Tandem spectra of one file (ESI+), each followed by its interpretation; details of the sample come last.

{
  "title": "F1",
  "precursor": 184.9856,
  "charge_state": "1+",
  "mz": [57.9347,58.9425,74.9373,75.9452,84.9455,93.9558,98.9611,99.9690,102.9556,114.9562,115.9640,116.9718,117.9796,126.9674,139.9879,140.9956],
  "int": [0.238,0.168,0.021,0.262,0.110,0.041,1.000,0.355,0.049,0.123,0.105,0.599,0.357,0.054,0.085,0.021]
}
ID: Likely inorganic or metal-containing ion. Elutes at 1109 s.

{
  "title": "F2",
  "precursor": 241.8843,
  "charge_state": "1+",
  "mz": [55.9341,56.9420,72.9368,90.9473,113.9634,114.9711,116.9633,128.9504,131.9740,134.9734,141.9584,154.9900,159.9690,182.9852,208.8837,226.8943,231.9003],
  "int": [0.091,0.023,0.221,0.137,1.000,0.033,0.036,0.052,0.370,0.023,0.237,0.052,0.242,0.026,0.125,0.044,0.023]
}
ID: Likely inorganic or metal-containing ion. Elutes at 1111 s.

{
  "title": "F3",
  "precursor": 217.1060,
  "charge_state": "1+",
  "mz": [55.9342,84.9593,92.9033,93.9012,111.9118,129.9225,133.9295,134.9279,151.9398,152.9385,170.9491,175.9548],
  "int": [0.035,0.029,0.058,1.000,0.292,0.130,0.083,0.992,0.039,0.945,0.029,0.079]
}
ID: Likely inorganic or metal-containing ion. Elutes at 1109 s.

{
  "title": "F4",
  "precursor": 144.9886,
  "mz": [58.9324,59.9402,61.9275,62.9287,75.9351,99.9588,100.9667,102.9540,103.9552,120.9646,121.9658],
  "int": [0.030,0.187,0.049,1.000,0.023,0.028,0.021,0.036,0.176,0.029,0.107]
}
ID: Likely inorganic or metal-containing ion. Elutes at 1109 s.

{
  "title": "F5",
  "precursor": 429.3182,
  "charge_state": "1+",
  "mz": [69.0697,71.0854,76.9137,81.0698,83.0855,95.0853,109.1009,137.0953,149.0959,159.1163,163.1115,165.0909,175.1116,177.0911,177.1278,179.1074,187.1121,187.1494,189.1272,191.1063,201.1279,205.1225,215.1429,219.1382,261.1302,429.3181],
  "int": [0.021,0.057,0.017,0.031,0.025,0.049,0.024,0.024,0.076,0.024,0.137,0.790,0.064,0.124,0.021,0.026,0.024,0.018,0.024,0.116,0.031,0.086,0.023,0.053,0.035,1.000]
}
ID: By mass alone: 165.0909 C10H13O2+, 163.1115 C11H15O+, 149.0959 C10H13O+, 95.0853 C7H11+, 71.0854 C5H11+. Elutes at 1106 s.

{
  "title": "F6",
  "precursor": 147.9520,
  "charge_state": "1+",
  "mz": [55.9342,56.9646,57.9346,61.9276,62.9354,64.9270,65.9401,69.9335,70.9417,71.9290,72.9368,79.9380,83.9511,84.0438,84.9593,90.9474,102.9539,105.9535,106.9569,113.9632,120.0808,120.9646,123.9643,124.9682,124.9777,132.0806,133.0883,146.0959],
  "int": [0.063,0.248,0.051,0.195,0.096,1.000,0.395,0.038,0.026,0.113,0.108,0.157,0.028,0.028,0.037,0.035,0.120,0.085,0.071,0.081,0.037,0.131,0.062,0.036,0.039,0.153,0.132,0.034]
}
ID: Likely inorganic or metal-containing ion. Elutes at 1108 s.

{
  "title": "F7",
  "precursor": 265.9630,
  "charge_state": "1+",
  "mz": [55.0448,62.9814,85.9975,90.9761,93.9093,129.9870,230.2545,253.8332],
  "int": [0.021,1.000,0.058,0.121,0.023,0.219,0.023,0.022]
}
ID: Likely inorganic or metal-containing ion. Elutes at 1105 s.

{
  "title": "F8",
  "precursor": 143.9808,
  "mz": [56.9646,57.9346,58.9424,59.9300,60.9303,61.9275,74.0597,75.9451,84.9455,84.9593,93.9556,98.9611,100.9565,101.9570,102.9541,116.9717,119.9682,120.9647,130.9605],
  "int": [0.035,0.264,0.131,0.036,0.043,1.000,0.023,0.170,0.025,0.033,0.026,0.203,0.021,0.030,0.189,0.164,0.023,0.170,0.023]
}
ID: Likely inorganic or metal-containing ion. Elutes at 1109 s.

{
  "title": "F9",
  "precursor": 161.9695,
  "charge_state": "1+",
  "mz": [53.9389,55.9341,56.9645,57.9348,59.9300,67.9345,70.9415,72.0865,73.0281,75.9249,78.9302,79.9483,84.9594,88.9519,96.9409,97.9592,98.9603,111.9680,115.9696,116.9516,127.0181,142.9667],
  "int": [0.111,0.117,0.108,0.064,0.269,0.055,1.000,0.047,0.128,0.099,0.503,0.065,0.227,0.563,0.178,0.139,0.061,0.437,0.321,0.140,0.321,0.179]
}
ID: Likely inorganic or metal-containing ion. Elutes at 1109 s.

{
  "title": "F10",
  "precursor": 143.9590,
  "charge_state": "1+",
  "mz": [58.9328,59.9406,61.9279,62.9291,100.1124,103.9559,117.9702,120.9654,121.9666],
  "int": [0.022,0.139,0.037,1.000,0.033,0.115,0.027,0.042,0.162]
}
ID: Likely inorganic or metal-containing ion. Elutes at 1108 s.

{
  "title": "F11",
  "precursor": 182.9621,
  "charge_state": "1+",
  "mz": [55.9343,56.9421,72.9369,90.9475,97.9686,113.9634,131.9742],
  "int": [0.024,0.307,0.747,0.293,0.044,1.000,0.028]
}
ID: Likely inorganic or metal-containing ion. Elutes at 1110 s.

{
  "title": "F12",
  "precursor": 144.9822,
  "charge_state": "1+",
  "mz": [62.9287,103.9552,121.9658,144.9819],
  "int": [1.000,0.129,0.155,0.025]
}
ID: Likely inorganic or metal-containing ion. Elutes at 1107 s.

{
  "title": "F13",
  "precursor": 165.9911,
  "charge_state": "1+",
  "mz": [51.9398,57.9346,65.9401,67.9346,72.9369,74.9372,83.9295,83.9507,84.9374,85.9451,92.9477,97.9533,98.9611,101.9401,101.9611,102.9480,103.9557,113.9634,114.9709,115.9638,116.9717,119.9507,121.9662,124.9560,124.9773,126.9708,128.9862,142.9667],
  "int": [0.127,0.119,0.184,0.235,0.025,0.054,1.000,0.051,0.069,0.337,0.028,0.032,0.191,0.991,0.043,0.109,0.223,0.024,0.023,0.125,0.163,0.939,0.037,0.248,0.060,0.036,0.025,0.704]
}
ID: Likely inorganic or metal-containing ion. Elutes at 1110 s.

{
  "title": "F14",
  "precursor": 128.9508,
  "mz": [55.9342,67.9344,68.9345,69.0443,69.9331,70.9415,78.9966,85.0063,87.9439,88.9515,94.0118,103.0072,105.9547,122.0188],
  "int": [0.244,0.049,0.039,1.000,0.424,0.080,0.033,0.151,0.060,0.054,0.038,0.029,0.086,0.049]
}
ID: Likely inorganic or metal-containing ion. This scan alone may not settle the call. Elutes at 1110 s.

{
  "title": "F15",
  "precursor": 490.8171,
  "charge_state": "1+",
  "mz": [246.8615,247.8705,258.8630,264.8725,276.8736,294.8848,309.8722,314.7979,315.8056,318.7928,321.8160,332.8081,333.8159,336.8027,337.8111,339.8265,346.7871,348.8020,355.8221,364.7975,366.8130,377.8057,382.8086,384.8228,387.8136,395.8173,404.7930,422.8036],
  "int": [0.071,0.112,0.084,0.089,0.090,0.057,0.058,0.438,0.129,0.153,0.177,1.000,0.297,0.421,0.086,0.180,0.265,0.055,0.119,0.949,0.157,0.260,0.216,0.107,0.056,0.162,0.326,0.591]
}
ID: Likely inorganic or metal-containing ion. Elutes at 1110 s.

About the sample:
Sample origin: Piper arboreum
Run details: method: Orbitrap ID-X, LC-MS/MS
Project: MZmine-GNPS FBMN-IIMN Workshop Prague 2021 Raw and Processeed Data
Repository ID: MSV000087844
